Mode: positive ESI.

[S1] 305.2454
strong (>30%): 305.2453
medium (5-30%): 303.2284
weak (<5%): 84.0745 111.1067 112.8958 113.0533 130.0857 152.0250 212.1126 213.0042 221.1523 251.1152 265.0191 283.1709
Tentative composition C18H34NaO2+. This ion alone may not settle the call. RT = 383 s

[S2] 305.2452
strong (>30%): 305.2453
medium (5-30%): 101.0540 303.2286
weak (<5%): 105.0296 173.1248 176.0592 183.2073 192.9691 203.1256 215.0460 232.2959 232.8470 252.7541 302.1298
Tentative composition C18H34NaO2+. This ion alone may not settle the call. RT = 384 s

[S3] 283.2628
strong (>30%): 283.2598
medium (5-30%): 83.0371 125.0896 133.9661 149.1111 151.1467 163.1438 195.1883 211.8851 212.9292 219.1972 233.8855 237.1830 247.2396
C18H35O2+; most likely C18H34O2 as [M+H]+. No structure assigned. RT = 425 s

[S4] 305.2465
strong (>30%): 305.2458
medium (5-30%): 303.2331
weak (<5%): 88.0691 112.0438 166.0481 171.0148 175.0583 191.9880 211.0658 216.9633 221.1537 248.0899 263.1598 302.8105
Tentative composition C18H34NaO2+. This ion alone may not settle the call. RT = 377 s

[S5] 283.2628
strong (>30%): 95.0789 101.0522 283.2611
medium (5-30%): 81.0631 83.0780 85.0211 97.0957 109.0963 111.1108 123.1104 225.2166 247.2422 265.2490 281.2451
Ion formula C18H35O2+; adduct and structure open. Some main peaks are unassigned, so the spectrum may be mixed. RT = 384 s

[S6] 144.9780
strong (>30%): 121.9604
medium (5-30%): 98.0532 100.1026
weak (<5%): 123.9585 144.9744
Likely inorganic or metal-containing ion. (p = 0.80). RT = 435 s

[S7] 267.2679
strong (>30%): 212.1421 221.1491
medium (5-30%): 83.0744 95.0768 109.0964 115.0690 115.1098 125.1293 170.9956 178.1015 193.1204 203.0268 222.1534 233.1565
Tentative composition C18H35O+. Some main peaks are unassigned, so the spectrum may be mixed. RT = 385 s

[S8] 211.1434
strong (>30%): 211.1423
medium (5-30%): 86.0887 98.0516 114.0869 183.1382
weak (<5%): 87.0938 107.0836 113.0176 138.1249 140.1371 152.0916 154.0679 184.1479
Ion formula C11H19N2O2+; adduct and structure open. A better scan would help confirm this. RT = 431 s

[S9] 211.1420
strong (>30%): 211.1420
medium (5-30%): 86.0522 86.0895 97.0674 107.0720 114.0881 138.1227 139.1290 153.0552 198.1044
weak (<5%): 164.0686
Tentative composition C9H20N2NaO2+. A better scan would help confirm this. RT = 398 s

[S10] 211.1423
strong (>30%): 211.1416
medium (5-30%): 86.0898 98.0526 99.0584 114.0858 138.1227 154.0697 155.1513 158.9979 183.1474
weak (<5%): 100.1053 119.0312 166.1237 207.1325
Ion formula C11H19N2O2+; adduct and structure open. A better scan would help confirm this. RT = 400 s

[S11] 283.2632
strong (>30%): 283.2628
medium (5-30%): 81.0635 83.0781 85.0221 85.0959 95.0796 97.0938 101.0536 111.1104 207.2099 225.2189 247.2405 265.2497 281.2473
Tentative composition C18H35O2+. RT = 394 s

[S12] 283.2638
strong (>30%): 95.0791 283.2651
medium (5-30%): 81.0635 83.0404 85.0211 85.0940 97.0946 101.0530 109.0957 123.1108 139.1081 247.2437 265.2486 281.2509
Unknown. RT = 386 s

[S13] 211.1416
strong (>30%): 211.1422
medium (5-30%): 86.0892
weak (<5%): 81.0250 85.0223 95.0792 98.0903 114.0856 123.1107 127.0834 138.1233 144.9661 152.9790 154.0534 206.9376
Tentative composition C9H20N2NaO2+. A better scan would help confirm this. RT = 396 s

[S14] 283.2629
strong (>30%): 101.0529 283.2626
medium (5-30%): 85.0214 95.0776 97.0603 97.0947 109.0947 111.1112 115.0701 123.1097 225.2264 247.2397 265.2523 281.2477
Tentative composition C18H35O2+. RT = 392 s

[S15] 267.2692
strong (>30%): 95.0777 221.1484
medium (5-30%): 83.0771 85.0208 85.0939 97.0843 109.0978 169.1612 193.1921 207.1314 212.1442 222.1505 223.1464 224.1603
Tentative composition C18H35O+. A better scan would help confirm this. Some main peaks are unassigned, so the spectrum may be mixed. RT = 386 s

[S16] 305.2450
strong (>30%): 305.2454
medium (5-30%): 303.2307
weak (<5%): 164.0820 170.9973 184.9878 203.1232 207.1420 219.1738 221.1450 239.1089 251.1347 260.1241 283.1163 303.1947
Tentative composition C18H34NaO2+. This ion alone may not settle the call. RT = 382 s

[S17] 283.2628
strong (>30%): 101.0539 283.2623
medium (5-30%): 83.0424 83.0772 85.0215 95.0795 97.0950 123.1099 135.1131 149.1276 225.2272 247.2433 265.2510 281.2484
Tentative composition C18H35O2+. RT = 395 s

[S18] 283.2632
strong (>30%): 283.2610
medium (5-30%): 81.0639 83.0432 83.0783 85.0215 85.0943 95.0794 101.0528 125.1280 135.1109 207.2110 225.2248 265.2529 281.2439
Tentative composition C18H35O2+. RT = 393 s

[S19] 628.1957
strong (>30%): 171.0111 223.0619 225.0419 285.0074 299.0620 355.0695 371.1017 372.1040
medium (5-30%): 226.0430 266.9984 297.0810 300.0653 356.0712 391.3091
Likely siloxane background ion. (p = 0.95). RT = 441 s

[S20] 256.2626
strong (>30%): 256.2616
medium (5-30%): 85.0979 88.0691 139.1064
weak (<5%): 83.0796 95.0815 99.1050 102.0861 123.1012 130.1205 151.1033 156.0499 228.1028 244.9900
Ion formula C16H34NO+; adduct and structure open. A better scan would help confirm this. RT = 368 s

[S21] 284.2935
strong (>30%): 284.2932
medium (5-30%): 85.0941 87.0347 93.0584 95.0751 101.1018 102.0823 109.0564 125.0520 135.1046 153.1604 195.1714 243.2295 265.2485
Tentative composition C18H38NO+. A better scan would help confirm this. RT = 419 s

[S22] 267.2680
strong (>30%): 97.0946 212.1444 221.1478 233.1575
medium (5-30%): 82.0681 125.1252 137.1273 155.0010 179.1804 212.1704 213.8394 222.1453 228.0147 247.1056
Tentative composition C18H35O+. Some main peaks are unassigned, so the spectrum may be mixed. RT = 387 s

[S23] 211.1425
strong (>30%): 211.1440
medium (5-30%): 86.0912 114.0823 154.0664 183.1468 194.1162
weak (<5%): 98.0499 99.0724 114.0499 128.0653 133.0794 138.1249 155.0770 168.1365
Ion formula C11H19N2O2+; adduct and structure open. A better scan would help confirm this. RT = 432 s

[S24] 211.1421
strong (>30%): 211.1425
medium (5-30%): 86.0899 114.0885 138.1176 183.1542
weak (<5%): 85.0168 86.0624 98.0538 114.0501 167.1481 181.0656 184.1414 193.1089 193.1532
Ion formula C11H19N2O2+; adduct and structure open. A better scan would help confirm this. RT = 394 s

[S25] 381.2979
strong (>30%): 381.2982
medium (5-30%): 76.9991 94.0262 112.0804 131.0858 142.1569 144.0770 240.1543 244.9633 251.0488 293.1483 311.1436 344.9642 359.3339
Ion formula C21H42NaO4+; adduct and structure open. This ion alone may not settle the call. RT = 419 s

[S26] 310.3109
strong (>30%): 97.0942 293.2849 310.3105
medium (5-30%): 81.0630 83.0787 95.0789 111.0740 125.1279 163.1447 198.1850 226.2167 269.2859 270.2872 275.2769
Tentative composition C20H40NO+. RT = 424 s

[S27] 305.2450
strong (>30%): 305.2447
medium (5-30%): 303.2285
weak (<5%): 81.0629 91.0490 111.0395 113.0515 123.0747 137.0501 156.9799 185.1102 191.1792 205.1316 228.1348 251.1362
Ion formula C18H34NaO2+; adduct and structure open. This ion alone may not settle the call. RT = 379 s

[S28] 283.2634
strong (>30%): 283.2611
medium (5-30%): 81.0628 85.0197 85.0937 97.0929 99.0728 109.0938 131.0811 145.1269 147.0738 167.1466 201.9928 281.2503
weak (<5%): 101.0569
Tentative composition C18H35O2+. A better scan would help confirm this. RT = 426 s

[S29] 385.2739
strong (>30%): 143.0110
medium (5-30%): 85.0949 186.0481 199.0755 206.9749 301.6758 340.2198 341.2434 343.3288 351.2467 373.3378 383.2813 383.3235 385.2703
Tentative composition C25H37O3+. Some main peaks are unassigned, so the spectrum may be mixed. RT = 414 s

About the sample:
Species named by the depositors: Homo sapiens
Acquired on: maXis
Run details: extract: SPE, 100% methanol elution; material: culture supernatant; method: C18 reverse phase, positive ESI, maXis Impact HD; setting: aerobic; medium: tryptic soy broth
Project: HMP cultures full set
Tags: bacteria, cultures, gut
